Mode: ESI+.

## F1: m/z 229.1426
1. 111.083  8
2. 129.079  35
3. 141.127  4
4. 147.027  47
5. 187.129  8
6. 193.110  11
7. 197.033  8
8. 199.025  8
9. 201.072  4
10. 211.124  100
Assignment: The ion is C12H21O4+. A better scan would help confirm this. Some main peaks are unassigned, so the spectrum may be mixed. tR 837 s.

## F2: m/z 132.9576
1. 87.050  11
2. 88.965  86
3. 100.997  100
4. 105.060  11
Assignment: Likely inorganic or metal-containing ion. A better scan would help confirm this. tR 837 s.

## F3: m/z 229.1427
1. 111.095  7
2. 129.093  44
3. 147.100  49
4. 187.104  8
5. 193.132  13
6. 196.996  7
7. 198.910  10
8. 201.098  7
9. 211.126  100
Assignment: Ion formula probably C12H21O4+. A better scan would help confirm this. Some main peaks are unassigned, so the spectrum may be mixed. tR 838 s.

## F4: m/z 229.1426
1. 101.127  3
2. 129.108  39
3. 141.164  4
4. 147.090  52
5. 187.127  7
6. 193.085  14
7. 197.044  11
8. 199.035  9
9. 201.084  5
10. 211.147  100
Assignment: Ion formula probably C12H21O4+. A better scan would help confirm this. Some main peaks are unassigned, so the spectrum may be mixed. tR 839 s.

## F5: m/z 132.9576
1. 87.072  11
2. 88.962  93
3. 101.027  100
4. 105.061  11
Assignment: Likely inorganic or metal-containing ion. A better scan would help confirm this. tR 838 s.

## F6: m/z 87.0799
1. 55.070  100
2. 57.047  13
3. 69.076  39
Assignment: The ion is C5H11O+. A better scan would help confirm this. Some main peaks are unassigned, so the spectrum may be mixed. tR 839 s.

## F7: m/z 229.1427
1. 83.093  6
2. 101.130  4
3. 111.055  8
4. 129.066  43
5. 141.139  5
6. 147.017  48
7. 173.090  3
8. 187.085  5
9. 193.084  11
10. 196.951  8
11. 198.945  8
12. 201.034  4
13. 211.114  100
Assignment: Ion formula probably C12H21O4+. A better scan would help confirm this. Some main peaks are unassigned, so the spectrum may be mixed. tR 836 s.

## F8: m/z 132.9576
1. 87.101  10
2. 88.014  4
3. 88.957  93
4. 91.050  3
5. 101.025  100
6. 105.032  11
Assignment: Likely inorganic or metal-containing ion. A better scan would help confirm this. tR 839 s.

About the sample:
Organism or sample type: Homo sapiens
Instrument: LTQ Orbitrap Velos (Thermo Scientific)
Preparation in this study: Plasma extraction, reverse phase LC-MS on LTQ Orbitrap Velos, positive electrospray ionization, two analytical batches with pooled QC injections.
Sample metadata: material: maternal plasma
Dataset: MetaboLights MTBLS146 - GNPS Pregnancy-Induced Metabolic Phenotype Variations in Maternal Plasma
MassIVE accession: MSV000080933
